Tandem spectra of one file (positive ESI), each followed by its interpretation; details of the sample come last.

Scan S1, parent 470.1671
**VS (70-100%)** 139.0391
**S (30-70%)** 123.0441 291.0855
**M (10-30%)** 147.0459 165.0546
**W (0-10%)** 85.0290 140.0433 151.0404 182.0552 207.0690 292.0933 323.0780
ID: Tentatively Catechin 7-O-glucopyranoside, OCC1OC(Oc2cc(O)c3c(c2)OC(c2ccc(O)c(O)c2)C(O)C3)C(O)C(O)C1O or a related isomer (C21H24O11, [M+NH4]+). Class: Flavonoids. Retention time: 61 s.
Ranked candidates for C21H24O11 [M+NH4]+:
Catechin 7-O-glucopyranoside, OCC1OC(Oc2cc(O)c3c(c2)OC(c2ccc(O)c(O)c2)C(O)C3)C(O)C(O)C1O 0.38
Catechin 3-O-glucose, OCC1OC(OC2Cc3c(O)cc(O)cc3OC2c2ccc(O)c(O)c2)C(O)C(O)C1O 0.11
Catechin-5-O-glucoside, OCC1OC(Oc2cc(O)cc3c2CC(O)C(c2ccc(O)c(O)c2)O3)C(O)C(O)C1O 0.10
Catechin 3'-glucoside, OCC1OC(Oc2cc(C3Oc4cc(O)cc(O)c4CC3O)ccc2O)C(O)C(O)C1O 0.04
Catechin 4'-O-glucopyranoside, OCC1OC(Oc2ccc(C3Oc4cc(O)cc(O)c4CC3O)cc2O)C(O)C(O)C1O 0.04
other 0.33
Peaks:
291.0855: C15H15O6+
165.0546: C9H9O3+
139.0391: C7H7O3+
123.0441: C7H7O2+
85.0290: C4H5O2+

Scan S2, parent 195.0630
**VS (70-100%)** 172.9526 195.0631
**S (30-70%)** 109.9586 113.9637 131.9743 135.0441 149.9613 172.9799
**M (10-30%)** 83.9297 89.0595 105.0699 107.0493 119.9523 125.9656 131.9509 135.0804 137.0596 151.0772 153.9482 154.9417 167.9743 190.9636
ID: Ion formula C8H12NaO4+; adduct and structure open. This ion alone may not settle the call. Much of the strong signal is not assigned to this ion. Retention time: 61 s.

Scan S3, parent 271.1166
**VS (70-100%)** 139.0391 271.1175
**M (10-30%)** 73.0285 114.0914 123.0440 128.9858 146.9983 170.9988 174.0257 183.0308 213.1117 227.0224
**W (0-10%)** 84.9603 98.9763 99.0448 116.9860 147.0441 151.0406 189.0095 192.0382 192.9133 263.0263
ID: By mass alone: 99.0448 C5H7O2+, 73.0285 C3H5O2+. Formula: undetermined. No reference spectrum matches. Retention time: 61 s.

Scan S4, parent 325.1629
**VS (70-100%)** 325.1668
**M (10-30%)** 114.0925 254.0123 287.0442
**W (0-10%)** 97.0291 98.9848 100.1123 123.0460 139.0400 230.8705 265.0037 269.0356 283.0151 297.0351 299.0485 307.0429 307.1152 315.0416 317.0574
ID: By mass alone: 114.0925 C6H12NO+, 100.1123 C6H14N+, 97.0291 C5H5O2+. Formula: undetermined. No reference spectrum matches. Retention time: 61 s.

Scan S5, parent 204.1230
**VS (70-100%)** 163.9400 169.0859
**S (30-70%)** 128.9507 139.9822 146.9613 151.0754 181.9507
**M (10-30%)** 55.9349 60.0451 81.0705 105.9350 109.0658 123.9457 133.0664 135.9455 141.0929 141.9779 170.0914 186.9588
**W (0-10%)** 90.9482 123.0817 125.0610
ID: Ion C9H18NO4+, likely [M+NH4]+ of C9H14O4; structure open. Much of the strong signal is not assigned to this ion. Retention time: 62 s.

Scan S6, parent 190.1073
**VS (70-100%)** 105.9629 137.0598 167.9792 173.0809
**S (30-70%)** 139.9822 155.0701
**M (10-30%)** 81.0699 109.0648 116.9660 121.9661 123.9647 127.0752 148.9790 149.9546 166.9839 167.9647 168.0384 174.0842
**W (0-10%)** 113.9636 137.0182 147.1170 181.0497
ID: Ion formula C8H16NO4+; adduct and structure open. This scan alone may not settle the call. Much of the strong signal is not assigned to this ion. Retention time: 63 s.

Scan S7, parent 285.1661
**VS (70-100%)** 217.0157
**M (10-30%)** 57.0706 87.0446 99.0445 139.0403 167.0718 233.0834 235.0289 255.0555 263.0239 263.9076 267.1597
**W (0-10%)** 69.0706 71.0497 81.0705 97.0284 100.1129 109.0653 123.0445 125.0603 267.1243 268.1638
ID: By mass alone: 100.1129 C6H14N+, 87.0446 C4H7O2+, 81.0705 C6H9+, 69.0706 C5H9+, 57.0706 C4H9+. Formula: undetermined. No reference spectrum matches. Retention time: 63 s.

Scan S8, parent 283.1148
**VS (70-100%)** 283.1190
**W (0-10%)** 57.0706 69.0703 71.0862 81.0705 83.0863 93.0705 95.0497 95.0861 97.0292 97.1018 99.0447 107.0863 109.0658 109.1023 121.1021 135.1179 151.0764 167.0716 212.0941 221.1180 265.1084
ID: Tentative composition C14H19O6+. The call may need more than this one scan. Retention time: 64 s.
Peaks:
283.1190: C14H19O6+ precursor
265.1084: C14H17O5+
221.1180: C13H17O3+
167.0716: C9H11O3+
151.0764: C9H11O2+
135.1179: C10H15+
121.1021: C9H13+
109.1023: C8H13+
109.0658: C7H9O+
107.0863: C8H11+
99.0447: C5H7O2+
97.1018: C7H13+
97.0292: C5H5O2+
95.0861: C7H11+
95.0497: C6H7O+
93.0705: C7H9+
83.0863: C6H11+
81.0705: C6H9+
71.0862: C5H11+
69.0703: C5H9+
57.0706: C4H9+

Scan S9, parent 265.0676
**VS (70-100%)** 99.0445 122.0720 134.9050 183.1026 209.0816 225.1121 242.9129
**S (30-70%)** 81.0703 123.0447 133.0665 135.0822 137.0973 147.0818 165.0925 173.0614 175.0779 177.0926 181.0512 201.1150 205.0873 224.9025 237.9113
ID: By mass alone: 137.0973 C9H13O+, 81.0703 C6H9+. Formula: undetermined. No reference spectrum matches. Retention time: 65 s.

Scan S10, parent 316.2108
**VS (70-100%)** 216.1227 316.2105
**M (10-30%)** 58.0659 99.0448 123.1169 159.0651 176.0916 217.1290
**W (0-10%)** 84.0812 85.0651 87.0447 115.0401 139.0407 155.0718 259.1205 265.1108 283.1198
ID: [M+H]+ of C16H29NO5; best candidate, uncertain: COC(=O)CCC(=O)OCCN1C(C)(C)CC(O)CC1(C)C. Retention time: 66 s.
Ranked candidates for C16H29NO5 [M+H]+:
COC(=O)CCC(=O)OCCN1C(C)(C)CC(O)CC1(C)C 0.62
C=C(CC(=O)OC)OOCCN1C(C)(C)CC(O)CC1(C)C 0.06
COC(=O)CCC(=O)OCCN1C(C)(C)CCC(O)C1(C)C 0.03
other 0.29
Peaks:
316.2105: C16H30NO5+ precursor
216.1227: C10H18NO4+
176.0916: C7H14NO4+
159.0651: C7H11O4+
123.1169: C9H15+
99.0448: C5H7O2+
87.0447: C4H7O2+
85.0651: C5H9O+
58.0659: C3H8N+

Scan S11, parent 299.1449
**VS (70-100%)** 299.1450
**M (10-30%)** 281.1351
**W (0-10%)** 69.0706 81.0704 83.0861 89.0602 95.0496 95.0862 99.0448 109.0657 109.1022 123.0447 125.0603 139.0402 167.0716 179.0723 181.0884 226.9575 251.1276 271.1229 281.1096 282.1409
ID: Mass differences fit H2O to 281.1351. By mass alone: 125.0603 C7H9O2+, 123.0447 C7H7O2+, 109.1022 C8H13+, 109.0657 C7H9O+, 99.0448 C5H7O2+, 95.0862 C7H11+, 89.0602 C4H9O2+, 83.0861 C6H11+, 81.0704 C6H9+, 69.0706 C5H9+. Often a marker: 89.0602 (polyethylene glycol unit); isomers are possible. Candidate ion formulas, none certain: C10H23N2O8+ (score 0.29, explains 76%). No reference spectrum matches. Retention time: 66 s.

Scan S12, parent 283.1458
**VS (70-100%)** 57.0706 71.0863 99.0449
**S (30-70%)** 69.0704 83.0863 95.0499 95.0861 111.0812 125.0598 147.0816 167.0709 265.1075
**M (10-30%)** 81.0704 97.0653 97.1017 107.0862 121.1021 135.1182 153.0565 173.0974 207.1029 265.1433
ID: By mass alone: 121.1021 C9H13+, 111.0812 C7H11O+, 107.0862 C8H11+, 99.0449 C5H7O2+, 97.1017 C7H13+, 95.0861 C7H11+, 95.0499 C6H7O+, 83.0863 C6H11+, 81.0704 C6H9+, 71.0863 C5H11+, 69.0704 C5H9+, 57.0706 C4H9+. Candidate ion formulas, none certain: C17H19N2O2+ (score 0.14, explains 82%). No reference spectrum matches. Retention time: 67 s.

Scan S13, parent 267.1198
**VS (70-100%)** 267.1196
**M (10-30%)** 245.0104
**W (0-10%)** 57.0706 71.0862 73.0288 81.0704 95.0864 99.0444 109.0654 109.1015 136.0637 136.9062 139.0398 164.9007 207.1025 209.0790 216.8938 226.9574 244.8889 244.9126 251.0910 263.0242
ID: Tentative composition C12H20NaO5+. This scan alone may not settle the call. Retention time: 67 s.

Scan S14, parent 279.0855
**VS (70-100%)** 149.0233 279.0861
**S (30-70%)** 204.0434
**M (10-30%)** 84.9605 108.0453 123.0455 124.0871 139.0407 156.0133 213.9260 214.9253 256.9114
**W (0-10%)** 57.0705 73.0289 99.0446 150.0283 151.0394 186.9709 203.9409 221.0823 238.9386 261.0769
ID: By mass alone: 108.0453 C6H6NO+, 73.0289 C3H5O2+, 57.0705 C4H9+. Formula: undetermined. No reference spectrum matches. Retention time: 68 s.

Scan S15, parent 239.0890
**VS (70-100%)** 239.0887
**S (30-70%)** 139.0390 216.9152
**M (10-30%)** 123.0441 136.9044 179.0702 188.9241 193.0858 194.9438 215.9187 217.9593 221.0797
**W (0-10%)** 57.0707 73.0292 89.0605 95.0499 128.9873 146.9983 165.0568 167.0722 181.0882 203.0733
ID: Tentative composition C10H16NaO5+. This ion alone may not settle the call. Retention time: 68 s.

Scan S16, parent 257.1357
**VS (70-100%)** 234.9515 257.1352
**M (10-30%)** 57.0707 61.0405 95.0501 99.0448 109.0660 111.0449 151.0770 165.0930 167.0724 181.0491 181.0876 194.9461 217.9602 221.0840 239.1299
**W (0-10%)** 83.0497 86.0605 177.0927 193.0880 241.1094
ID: By mass alone: 86.0605 C4H8NO+, 57.0707 C4H9+. Formula: undetermined. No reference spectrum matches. Retention time: 68 s.

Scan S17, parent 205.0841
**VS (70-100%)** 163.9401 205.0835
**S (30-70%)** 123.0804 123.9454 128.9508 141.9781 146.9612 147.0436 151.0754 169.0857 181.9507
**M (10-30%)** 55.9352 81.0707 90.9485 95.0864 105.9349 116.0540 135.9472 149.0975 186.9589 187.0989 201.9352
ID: Tentative composition C10H14NaO3+. Much of the strong signal is not assigned to this ion. Retention time: 69 s.

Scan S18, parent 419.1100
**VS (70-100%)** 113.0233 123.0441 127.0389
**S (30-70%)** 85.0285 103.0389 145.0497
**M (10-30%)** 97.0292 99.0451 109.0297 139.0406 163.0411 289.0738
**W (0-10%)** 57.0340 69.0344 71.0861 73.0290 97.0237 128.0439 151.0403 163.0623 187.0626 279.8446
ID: By mass alone: 113.0233 C5H5O3+, 109.0297 C6H5O2+, 103.0389 C4H7O3+, 99.0451 C5H7O2+, 97.0292 C5H5O2+, 85.0285 C4H5O2+, 73.0290 C3H5O2+, 69.0344 C4H5O+. Candidate ion formulas, none certain: C19H19N2O9+ (score 0.10, explains 92%). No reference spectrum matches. Retention time: 69 s.

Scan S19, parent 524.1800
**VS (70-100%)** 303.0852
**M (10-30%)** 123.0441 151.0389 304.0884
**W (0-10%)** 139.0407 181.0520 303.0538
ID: Ion C24H30NO12+, likely [M+NH4]+ of C24H26O12; structure open. Retention time: 70 s.
Peaks:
303.0852: C16H15O6+
303.0538: C8H15O12+
151.0389: C8H7O3+
123.0441: C7H7O2+

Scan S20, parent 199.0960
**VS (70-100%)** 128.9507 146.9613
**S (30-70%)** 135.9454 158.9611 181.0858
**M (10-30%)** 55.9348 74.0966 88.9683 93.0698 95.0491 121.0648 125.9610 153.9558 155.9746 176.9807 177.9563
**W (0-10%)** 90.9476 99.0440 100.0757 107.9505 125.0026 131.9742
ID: Ion formula C10H15O4+; adduct and structure open. This scan alone may not settle the call. Much of the strong signal is not assigned to this ion. Retention time: 71 s.

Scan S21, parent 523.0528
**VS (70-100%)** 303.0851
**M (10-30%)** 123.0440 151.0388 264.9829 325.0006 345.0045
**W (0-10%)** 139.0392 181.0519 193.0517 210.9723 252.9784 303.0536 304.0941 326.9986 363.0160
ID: Candidate ion formulas, none certain: C22H19O13S+ (score 0.20, explains 98%). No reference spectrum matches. Retention time: 72 s.

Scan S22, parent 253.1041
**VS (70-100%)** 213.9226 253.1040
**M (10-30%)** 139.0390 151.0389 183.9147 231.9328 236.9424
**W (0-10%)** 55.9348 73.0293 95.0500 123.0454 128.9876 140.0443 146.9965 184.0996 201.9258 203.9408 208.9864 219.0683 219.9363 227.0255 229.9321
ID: By mass alone: 95.0500 C6H7O+, 73.0293 C3H5O2+. Formula: undetermined. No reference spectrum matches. Retention time: 73 s.

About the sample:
Species: Homo sapiens
Acquired on: Q Exactive
Preparation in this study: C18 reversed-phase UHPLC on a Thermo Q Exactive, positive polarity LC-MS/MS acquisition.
Material: feces
Method: C18 RP-UHPLC, positive mode, Q Exactive
Project: ONR HumanStudy
